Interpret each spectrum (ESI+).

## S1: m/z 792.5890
(86.097 | 4) C5H12N+; (184.074 | 100) C5H15NO4P+
-> C46H83NO7P+; most likely C46H82NO7P as [M+H]+. No structure assigned. (p = 0.81). Eluted at 525 s. CE 27.5.

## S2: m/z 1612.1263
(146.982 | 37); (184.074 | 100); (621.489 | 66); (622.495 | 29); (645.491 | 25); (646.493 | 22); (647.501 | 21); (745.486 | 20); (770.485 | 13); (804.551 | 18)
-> Best ion formula, uncertain: C92H161N2O16P2+. Another ion of the same compound would help confirm this. Much of the strong signal is not assigned to this ion. Eluted at 526 s. CE 27.5.

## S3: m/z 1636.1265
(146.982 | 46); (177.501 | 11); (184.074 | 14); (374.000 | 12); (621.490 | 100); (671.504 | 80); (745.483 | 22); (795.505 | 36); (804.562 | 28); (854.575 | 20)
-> Best ion formula, uncertain: C94H161N2O16P2+. Another ion of the same compound would help confirm this. Much of the strong signal is not assigned to this ion. Eluted at 526 s. CE 27.5.

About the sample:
MS platform: Thermo Q Exactive Orbitrap
Study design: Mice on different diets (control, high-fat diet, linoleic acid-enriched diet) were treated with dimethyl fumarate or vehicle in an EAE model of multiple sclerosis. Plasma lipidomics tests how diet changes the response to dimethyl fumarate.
Run type: pooled QC
Sample metadata: material: Blood (plasma); chromatography: Reversed phase; Thermo Acclaim C30 (150 x 2.1mm,3um)
Dataset: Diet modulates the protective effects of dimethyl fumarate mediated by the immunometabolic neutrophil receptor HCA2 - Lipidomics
